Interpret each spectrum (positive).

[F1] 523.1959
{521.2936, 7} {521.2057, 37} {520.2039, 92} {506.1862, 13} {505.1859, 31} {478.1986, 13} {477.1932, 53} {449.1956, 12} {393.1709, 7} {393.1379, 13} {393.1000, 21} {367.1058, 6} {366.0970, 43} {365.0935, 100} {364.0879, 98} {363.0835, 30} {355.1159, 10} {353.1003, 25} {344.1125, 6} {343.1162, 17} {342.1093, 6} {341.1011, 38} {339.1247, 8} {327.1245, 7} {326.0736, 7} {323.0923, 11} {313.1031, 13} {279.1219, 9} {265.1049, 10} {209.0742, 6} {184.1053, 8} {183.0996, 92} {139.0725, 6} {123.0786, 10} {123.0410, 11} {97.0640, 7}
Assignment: Ion formula probably C29H31O9+. tR 5.6 min.

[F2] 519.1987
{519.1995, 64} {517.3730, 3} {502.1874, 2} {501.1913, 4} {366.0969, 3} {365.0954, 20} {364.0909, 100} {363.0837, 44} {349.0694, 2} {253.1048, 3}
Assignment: Ion formula probably C28H32NaO8+. tR 5.6 min.

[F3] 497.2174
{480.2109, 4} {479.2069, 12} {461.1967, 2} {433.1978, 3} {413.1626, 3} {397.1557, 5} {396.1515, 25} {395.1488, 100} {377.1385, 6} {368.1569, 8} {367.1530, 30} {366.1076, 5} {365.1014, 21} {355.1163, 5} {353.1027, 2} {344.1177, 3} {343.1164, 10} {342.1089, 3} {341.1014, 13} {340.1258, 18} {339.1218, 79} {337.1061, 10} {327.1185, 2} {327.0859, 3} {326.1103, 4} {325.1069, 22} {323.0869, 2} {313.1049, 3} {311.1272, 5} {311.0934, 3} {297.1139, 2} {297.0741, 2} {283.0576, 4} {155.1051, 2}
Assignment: Ion formula probably C28H33O8+. tR 5.6 min.
Peaks: 283.0576 = C16H11O5+ | 311.1272 = C19H19O4+ loss of C9H14O4 | 325.1069 = C19H17O5+ loss of C9H16O3 | 337.1061 = C20H17O5+ loss of C8H16O3 | 339.1218 = C20H19O5+ loss of C8H14O3 | 341.1014 = C19H17O6+ loss of C9H16O2 | 343.1164 = C19H19O6+ loss of C9H14O2 | 355.1163 = C20H19O6+ loss of C8H14O2 | 365.1014 = C21H17O6+ loss of C7H16O2 | 367.1530 = C22H23O5+ loss of C6H10O3 | 377.1385 = C23H21O5+ loss of C5H12O3 | 395.1488 = C23H23O6+ loss of C5H10O2 | 479.2069 = C28H31O7+ loss of H2O

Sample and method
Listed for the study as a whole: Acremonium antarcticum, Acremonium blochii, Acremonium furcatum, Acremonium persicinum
Instrument: impact HD
Preparation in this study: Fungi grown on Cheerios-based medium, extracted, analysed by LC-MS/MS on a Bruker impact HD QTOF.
Medium: Cheerios-based medium
Method: LC-MS/MS, Bruker impact HD
Study: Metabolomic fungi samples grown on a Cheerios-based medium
Keywords: Metabolomic, fungi, Microbes, Cheerios
